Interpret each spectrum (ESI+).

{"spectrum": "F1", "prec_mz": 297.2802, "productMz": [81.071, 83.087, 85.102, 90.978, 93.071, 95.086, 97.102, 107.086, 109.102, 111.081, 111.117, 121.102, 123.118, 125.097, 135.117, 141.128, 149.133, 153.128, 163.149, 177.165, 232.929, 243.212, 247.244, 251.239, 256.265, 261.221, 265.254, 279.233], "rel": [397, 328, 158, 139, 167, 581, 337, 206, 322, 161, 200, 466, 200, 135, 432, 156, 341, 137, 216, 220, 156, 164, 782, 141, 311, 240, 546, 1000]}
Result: Ion formula C19H37O2+; adduct and structure open. (p = 1.00) The spectrum may be mixed. Observed at 376 s. Energy setting: 25.
Fragment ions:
- 265.254 C18H33O+ (CH4O lost)
- 251.239 C17H31O+ (C2H6O lost)
- 247.244 C18H31+ (CH6O2 lost)
- 163.149 C12H19+ (C7H18O2 lost)
- 153.128 C10H17O+ (C9H20O lost)
- 149.133 C11H17+ (C8H20O2 lost)
- 141.128 C9H17O+ (C10H20O lost)
- 135.117 C10H15+ (C9H22O2 lost)
- 125.097 C8H13O+ (C11H24O lost)
- 123.118 C9H15+ (C10H22O2 lost)
- 121.102 C9H13+ (C10H24O2 lost)
- 111.117 C8H15+ (C11H22O2 lost)
- 111.081 C7H11O+ (C12H26O lost)
- 109.102 C8H13+ (C11H24O2 lost)
- 107.086 C8H11+ (C11H26O2 lost)
- 97.102 C7H13+
- 95.086 C7H11+
- 93.071 C7H9+
- 85.102 C6H13+
- 83.087 C6H11+
- 81.071 C6H9+

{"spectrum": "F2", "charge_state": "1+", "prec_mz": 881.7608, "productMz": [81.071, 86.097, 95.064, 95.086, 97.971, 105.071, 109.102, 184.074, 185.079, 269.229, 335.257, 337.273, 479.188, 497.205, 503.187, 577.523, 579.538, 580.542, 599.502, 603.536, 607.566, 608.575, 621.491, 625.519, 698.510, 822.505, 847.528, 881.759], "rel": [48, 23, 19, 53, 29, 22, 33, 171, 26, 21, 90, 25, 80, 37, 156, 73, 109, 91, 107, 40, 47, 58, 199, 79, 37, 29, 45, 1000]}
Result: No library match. No formula scored well. By mass alone: 109.102 C8H13+, 105.071 C8H9+, 95.086 C7H11+, 86.097 C5H12N+, 81.071 C6H9+. Observed at 377 s. Energy setting: 25.

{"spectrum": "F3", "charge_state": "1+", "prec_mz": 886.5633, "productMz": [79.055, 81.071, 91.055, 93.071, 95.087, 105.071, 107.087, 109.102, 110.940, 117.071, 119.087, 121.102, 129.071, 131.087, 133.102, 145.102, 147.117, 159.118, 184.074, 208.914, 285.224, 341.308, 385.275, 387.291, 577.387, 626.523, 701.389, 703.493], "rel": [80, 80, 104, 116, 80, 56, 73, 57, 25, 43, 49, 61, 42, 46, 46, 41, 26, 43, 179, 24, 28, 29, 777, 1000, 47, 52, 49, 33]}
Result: Ion formula C50H81NO10P+; adduct and structure open. Class: Glycerophospholipids. (p = 0.99). Observed at 377 s. Energy setting: 25.
Fragment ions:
- 701.389 C39H58O9P+ (C11H23NO lost)
- 577.387 C37H54O3P+
- 385.275 C18H42O6P+
- 184.074 C5H15NO4P+
- 159.118 C12H15+
- 145.102 C11H13+
- 133.102 C10H13+
- 131.087 C10H11+
- 129.071 C10H9+
- 121.102 C9H13+
- 119.087 C9H11+
- 117.071 C9H9+
- 109.102 C8H13+
- 107.087 C8H11+
- 105.071 C8H9+
- 95.087 C7H11+
- 93.071 C7H9+
- 91.055 C7H7+
- 81.071 C6H9+
- 79.055 C6H7+

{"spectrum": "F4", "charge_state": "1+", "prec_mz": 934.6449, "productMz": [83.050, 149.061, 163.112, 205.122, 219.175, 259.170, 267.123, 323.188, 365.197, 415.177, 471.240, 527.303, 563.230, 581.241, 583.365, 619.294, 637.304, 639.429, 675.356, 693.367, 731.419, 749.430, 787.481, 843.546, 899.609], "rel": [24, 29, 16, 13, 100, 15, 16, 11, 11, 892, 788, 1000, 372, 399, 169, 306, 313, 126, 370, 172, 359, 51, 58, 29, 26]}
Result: Best ion formula, uncertain: C56H88NO10+. Observed at 379 s. Energy setting: 25.

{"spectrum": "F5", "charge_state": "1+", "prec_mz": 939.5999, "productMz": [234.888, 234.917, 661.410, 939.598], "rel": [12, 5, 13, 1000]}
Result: Best ion formula, uncertain: C56H84NaO10+. Another ion of the same compound would help confirm this. Observed at 379 s. Energy setting: 25.

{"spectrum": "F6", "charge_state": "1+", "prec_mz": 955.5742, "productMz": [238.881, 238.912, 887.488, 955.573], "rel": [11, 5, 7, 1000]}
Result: Best ion formula, uncertain: C56H84KO10+. Another ion of the same compound would help confirm this. Observed at 379 s. Energy setting: 25.

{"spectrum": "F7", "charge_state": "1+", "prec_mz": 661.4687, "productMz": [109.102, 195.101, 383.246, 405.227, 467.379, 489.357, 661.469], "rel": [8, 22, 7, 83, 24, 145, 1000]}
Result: Best ion formula, uncertain: C37H66NaO8+. Observed at 379 s. Energy setting: 25.
Fragment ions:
- 661.469 C37H66NaO8+ precursor
- 489.357 C28H50NaO5+ (C9H16O3 lost)
- 467.379 C28H51O5+ (C9H15NaO3 lost)
- 405.227 C21H34NaO6+
- 383.246 C21H35O6+
- 195.101 C9H16NaO3+
- 109.102 C8H13+

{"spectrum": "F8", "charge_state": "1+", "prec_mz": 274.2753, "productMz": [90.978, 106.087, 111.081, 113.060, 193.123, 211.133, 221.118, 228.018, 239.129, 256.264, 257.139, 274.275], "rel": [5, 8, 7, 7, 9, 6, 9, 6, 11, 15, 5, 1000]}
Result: Best ion formula, uncertain: C16H36NO2+. Observed at 379 s. Energy setting: 25.

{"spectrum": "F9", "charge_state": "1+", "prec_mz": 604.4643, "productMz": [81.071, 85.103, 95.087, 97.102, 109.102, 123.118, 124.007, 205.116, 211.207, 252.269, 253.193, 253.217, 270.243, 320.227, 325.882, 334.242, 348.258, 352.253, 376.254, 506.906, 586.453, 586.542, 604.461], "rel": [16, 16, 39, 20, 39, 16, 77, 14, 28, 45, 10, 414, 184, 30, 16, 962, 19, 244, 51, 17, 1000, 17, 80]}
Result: Ion C33H66NO6S+, likely [M+H]+ of C33H65NO6S; structure open. Observed at 380 s. Energy setting: 25.

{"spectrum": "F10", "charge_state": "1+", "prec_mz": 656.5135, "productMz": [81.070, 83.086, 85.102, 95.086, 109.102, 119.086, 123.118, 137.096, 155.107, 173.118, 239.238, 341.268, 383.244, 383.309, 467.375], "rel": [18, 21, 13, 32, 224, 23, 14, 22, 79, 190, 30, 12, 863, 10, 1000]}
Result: Best ion formula, uncertain: C37H70NO8+. Observed at 380 s. Energy setting: 25.
Fragment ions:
- 467.375 C28H51O5+ (C9H19NO3 lost)
- 173.118 C9H17O3+
- 155.107 C9H15O2+
- 109.102 C8H13+

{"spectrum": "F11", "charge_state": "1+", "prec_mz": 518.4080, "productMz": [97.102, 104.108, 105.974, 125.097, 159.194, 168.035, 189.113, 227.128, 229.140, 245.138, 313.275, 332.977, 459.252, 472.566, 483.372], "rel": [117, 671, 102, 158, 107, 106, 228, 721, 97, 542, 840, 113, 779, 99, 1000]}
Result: Best ion formula, uncertain: C28H56NO7+. The call may need more than this one scan. Observed at 383 s. Energy setting: 25.

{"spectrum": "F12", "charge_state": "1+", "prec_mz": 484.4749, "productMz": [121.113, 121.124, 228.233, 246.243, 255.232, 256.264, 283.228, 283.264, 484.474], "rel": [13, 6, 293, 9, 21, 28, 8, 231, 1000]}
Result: Best ion formula, uncertain: C30H62NO3+. Observed at 383 s. Energy setting: 25.

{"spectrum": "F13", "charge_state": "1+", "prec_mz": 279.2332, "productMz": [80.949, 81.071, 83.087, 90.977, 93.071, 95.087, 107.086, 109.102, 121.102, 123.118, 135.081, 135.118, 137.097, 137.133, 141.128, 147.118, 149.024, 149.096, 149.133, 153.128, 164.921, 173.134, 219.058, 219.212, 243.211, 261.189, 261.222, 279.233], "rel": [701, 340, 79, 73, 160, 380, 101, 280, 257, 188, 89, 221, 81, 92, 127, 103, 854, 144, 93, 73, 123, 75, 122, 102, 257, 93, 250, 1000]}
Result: Ion formula C18H31O2+; adduct and structure open. (p = 1.00) The spectrum may be mixed. Observed at 383 s. Energy setting: 25.
Fragment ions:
- 279.233 C18H31O2+ precursor
- 219.212 C16H27+ (C2H4O2 lost)
- 153.128 C10H17O+ (C8H14O lost)
- 149.133 C11H17+ (C7H14O2 lost)
- 149.096 C10H13O+ (C8H18O lost)
- 147.118 C11H15+ (C7H16O2 lost)
- 141.128 C9H17O+ (C9H14O lost)
- 137.133 C10H17+ (C8H14O2 lost)
- 137.097 C9H13O+ (C9H18O lost)
- 135.118 C10H15+ (C8H16O2 lost)
- 135.081 C9H11O+ (C9H20O lost)
- 123.118 C9H15+ (C9H16O2 lost)
- 121.102 C9H13+ (C9H18O2 lost)
- 109.102 C8H13+ (C10H18O2 lost)
- 107.086 C8H11+ (C10H20O2 lost)
- 95.087 C7H11+ (C11H20O2 lost)
- 93.071 C7H9+ (C11H22O2 lost)
- 83.087 C6H11+ (C12H20O2 lost)
- 81.071 C6H9+ (C12H22O2 lost)

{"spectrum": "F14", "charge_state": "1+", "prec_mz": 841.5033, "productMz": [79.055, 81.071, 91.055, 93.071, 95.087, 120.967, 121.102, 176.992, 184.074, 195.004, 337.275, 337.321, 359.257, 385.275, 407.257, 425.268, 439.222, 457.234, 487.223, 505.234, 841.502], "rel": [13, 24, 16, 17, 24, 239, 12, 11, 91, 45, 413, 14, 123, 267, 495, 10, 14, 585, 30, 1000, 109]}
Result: Best ion formula, uncertain: C46H75NaO10P+. Class: Glycerophospholipids. (p = 0.90). Observed at 383 s. Energy setting: 25.
Fragment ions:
- 841.502 C46H75NaO10P+ precursor
- 407.257 C18H41NaO6P+
- 337.275 C19H38NaO3+
- 195.004 C3H9NaO6P+

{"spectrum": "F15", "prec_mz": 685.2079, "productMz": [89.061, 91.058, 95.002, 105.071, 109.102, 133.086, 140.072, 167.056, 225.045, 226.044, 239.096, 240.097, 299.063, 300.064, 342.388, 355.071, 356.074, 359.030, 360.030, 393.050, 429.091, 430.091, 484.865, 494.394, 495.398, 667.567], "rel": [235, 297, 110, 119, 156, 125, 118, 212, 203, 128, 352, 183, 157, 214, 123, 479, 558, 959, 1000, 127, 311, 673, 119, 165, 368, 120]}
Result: Likely siloxane background ion. (p = 0.95). Observed at 387 s. Energy setting: 25.

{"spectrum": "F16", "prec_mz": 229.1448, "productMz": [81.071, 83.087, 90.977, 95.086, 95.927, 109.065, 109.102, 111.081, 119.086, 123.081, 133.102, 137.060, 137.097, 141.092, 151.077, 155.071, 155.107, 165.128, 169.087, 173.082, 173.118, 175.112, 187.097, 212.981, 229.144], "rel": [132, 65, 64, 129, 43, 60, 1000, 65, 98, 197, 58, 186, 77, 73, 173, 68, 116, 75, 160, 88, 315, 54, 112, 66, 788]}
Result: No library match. No formula scored well. By mass alone: 111.081 C7H11O+, 109.102 C8H13+, 95.086 C7H11+, 83.087 C6H11+, 81.071 C6H9+. Observed at 387 s. Energy setting: 25.

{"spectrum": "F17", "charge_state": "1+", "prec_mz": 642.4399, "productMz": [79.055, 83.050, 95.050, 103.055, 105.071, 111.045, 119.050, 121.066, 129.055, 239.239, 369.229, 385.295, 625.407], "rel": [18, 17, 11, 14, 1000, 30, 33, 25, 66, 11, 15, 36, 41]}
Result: Best ion formula, uncertain: C38H60NO7+. (p = 0.63). Observed at 387 s. Energy setting: 25.
Ranked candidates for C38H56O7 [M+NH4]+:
- CCCCCCCCCCCCCCCC(=O)OCC(O)C1OC(c2ccc(C)cc2)OC2COC(c3ccc(C)cc3)OC21 (in silico), p=0.16
- none of these, p=0.84
Fragment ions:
- 129.055 C6H9O3+
- 105.071 C8H9+

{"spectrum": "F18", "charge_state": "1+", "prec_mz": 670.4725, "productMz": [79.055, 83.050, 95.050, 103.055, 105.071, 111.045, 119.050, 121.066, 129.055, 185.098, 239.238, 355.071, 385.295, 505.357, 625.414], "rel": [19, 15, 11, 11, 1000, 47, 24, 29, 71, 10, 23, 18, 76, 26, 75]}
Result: Ion C40H64NO7+, likely [M+NH4]+ of C40H60O7; structure open. A better scan would help confirm this. (p = 0.74). Observed at 388 s. Energy setting: 25.
Fragment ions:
- 625.414 C38H57O7+ (C2H7N lost)
- 129.055 C6H9O3+
- 111.045 C6H7O2+
- 105.071 C8H9+

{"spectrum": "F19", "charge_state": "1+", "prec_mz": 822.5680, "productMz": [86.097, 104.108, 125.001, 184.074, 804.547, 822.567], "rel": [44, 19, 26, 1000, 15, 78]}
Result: Ion C46H81NO9P+, likely [M+H]+ of C46H80NO9P; structure open. (p = 0.89). Observed at 388 s. Energy setting: 25.
Fragment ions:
- 822.567 C46H81NO9P+ precursor
- 184.074 C5H15NO4P+
- 86.097 C5H12N+

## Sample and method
Acquired on: Thermo Q Exactive Plus Orbitrap
Method: positive mode, reversed phase C18
Run type: pooled QC
Run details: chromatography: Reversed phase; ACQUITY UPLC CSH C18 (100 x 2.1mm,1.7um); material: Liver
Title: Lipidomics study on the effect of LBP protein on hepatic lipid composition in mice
